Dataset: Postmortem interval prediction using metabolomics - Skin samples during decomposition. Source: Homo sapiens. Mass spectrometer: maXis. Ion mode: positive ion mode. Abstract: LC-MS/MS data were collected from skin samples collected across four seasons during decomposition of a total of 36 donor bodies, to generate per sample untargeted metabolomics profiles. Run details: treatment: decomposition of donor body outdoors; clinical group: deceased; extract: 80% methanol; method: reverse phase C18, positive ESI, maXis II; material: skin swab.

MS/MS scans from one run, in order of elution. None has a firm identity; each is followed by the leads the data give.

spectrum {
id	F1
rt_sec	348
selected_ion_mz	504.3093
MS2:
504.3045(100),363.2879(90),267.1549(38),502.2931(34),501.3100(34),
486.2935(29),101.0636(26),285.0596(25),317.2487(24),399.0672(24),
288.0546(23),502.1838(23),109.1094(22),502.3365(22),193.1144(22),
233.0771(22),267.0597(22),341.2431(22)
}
Best ion formula, uncertain: C23H48NNaO7P+. This spectrum alone may not be enough to confirm it. (p = 0.57).
Assigned peaks: m/z 267.1549 C13H24NaO4+; m/z 363.2879 C21H40NaO3+; m/z 486.2935 C23H46NNaO6P+ (loss of H2O); m/z 504.3045 precursor

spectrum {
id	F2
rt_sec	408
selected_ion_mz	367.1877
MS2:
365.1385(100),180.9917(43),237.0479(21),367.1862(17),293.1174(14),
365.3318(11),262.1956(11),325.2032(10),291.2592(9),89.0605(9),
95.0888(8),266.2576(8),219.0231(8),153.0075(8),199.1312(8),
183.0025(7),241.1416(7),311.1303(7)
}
Small ions: 89.0605 C4H9O2+.

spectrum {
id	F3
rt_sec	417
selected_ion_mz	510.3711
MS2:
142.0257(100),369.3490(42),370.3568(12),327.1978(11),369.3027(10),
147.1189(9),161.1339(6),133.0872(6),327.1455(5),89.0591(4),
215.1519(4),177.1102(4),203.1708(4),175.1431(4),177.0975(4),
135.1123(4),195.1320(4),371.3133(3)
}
Likely CC(C)CCCC(C)C1CCC2C3CC=C4CC(OP(=O)(O)OCCN)CCC4(C)C3CCC12C or a close isomer (C29H52NO4P, [M+H]+). (p = 0.72).
Assigned peaks: m/z 142.0257 C2H9NO4P+; m/z 161.1339 C12H17+; m/z 369.3490 C27H45+
Structure candidates for C29H52NO4P [M+H]+, most likely first: CC(C)CCCC(C)C1CCC2C3CC=C4CC(OP(=O)(O)OCCN)CCC4(C)C3CCC12C: 0.33; something else: 0.67

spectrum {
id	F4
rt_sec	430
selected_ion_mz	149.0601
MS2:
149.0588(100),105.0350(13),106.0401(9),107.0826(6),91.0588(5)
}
C9H9O2+; most likely C9H8O2 as [M+H]+. No structure assigned. (p = 0.88).
Assigned peaks: m/z 105.0350 C7H5O+ (loss of C2H4O); m/z 149.0588 precursor
Structure candidates for C9H8O2 [M+H]+, most likely first: 4a,8a-dihydrochromen-4-one, O=C1C=COC2C=CC=CC12: 0.28; 5-methoxybicyclo[4.1.0]hepta-1(6),2,4-triene-3-carbaldehyde, COc1cc(C=O)cc2c1C2: 0.11; 6-methoxybicyclo[2.2.2]octa-1(6),4,7-trien-2-one, COc1cc2ccc1C(=O)C2: 0.08; Vinyl benzoate, C=COC(=O)c1ccccc1: 0.06; something else: 0.47

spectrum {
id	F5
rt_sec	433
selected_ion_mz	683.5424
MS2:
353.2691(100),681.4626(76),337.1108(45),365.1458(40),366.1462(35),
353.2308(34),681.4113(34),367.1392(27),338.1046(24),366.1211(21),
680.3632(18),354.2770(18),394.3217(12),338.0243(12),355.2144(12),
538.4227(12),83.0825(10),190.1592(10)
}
Best ion formula, uncertain: C38H76NaO8+. Another ion of the same compound would help confirm this.

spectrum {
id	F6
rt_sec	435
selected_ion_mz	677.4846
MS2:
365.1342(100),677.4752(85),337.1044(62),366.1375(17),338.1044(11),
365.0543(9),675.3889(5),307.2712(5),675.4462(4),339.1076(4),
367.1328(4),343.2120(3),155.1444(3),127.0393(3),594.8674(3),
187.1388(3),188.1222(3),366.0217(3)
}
Candidate ion formulas, none certain: C35H70N2O8P+, score 0.09.

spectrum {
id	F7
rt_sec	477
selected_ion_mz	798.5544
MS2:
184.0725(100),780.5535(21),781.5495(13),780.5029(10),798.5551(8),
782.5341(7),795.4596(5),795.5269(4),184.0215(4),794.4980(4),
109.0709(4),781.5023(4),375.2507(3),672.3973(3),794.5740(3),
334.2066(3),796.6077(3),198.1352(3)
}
Tentatively the lipid PC 36:4;O (C44H80NO9P, [M+H]+). A better scan would help confirm this. (p = 0.69).
Assigned peaks: m/z 184.0725 C5H15NO4P+; m/z 780.5535 C44H79NO8P+ (loss of H2O); m/z 782.5341 C43H77NO9P+ (loss of CH4)

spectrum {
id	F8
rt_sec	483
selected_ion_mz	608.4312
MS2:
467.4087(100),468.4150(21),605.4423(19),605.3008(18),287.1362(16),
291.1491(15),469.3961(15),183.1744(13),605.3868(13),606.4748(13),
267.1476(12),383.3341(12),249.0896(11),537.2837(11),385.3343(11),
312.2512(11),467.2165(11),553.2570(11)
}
Best ion formula, uncertain: C31H63NO8P+.

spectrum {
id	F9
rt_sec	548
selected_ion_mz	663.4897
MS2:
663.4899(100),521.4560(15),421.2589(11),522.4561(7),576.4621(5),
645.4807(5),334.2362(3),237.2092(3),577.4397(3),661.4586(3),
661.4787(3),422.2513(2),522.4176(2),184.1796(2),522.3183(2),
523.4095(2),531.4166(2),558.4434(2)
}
Mass differences fit H2O to 645.4807. Candidate ion formulas, none certain: C38H67N2O7+, score 0.65. The first would be C38H66N2O7 as [M+H]+. Under C38H67N2O7+: fragment formulas: 645.4807 C38H65N2O6+, 577.4397 C37H57N2O3+, 576.4621 C35H62NO5+, 522.4561 C32H60NO4+, 522.4176 C31H56NO5+, 422.2513 C23H36NO6+, 421.2589 C24H37O6+, 334.2362 C20H32NO3+.

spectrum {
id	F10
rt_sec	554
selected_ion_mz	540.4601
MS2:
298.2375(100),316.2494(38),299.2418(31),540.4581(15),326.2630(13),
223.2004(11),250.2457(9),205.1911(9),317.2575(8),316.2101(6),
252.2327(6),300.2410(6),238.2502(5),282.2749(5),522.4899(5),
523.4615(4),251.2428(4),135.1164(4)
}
Best ion formula, uncertain: C32H62NO5+. (p = 0.60).
Assigned peaks: m/z 252.2327 C16H30NO+; m/z 298.2375 C17H32NO3+; m/z 316.2101 C16H30NO5+; m/z 316.2494 C17H34NO4+; m/z 540.4581 precursor

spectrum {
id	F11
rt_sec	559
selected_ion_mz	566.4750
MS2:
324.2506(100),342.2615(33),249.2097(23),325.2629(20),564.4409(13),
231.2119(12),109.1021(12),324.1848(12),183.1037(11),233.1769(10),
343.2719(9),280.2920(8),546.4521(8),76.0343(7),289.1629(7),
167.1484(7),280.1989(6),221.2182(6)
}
Small ions: 109.1021 C8H13+. Candidate ion formulas, none certain: C34H64NO5+, score 0.47.

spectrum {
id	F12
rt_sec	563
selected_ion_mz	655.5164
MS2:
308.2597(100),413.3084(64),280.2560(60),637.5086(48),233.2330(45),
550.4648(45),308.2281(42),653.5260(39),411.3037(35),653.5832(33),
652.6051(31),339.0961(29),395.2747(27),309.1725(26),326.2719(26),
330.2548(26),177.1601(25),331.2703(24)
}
Best ion formula, uncertain: C37H71N2O7+. A better scan would help confirm this. (p = 0.52).
Assigned peaks: m/z 177.1601 C8H21N2O2+; m/z 308.2597 C19H34NO2+; m/z 395.2747 C18H39N2O7+; m/z 411.3037 C19H43N2O7+; m/z 550.4648 C30H64NO7+; m/z 637.5086 C37H69N2O6+ (loss of H2O)
Structure candidates for C37H70N2O7 [M+H]+, most likely first: CC(C)CCCCCCCCCCCC(=O)OC(CCCCCCCCCCCC(C)C)CC(=O)NCC(=O)NC(CO)C(=O)O: 0.09; NAGlySer 15:0/17:0, CCCCCCCCCCCCCCC(=O)OC(CCCCCCCC)CCCCCCCC(=O)NCC(=O)NC(CO)C(=O)O: 0.08; CCCC(C)CCCCCCCCCC(CC(=O)NCC(=O)NC(CO)C(=O)O)OC(=O)CCCCCCCCCCCC(C)C: 0.03; something else: 0.80

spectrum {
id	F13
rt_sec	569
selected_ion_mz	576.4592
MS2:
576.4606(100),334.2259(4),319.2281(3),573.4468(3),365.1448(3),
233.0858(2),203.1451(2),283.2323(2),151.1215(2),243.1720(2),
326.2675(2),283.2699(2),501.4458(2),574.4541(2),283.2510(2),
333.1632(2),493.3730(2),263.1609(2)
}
Best ion formula, uncertain: C33H63NNaO5+. Another ion of the same compound would help confirm this.

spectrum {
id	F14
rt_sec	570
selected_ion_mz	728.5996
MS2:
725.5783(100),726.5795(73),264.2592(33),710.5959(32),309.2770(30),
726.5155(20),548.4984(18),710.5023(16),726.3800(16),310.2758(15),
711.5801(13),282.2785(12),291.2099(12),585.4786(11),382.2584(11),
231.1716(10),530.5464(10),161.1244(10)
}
Mass differences fit NH3 to 711.5801, H2O to 710.5959.

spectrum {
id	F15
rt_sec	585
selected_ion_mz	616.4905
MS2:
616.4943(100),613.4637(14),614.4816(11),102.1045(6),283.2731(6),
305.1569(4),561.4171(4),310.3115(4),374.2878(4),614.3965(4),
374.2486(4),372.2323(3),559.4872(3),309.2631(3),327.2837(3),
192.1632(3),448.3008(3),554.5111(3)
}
Best ion formula, uncertain: C36H67NNaO5+. Another ion of the same compound would help confirm this.

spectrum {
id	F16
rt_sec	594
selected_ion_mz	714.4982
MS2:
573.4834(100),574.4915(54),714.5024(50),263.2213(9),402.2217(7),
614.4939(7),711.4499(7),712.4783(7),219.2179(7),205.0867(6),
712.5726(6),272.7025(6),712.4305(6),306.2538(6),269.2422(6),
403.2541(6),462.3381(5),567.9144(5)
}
Tentatively the lipid PE 34:3 (C39H72NO8P, [M+H]+). (p = 0.58).
Assigned peaks: m/z 205.0867 C12H13O3+; m/z 263.2213 C14H31O4+; m/z 402.2217 C16H37NO8P+; m/z 574.4915 C33H69NO4P+; m/z 714.5024 precursor
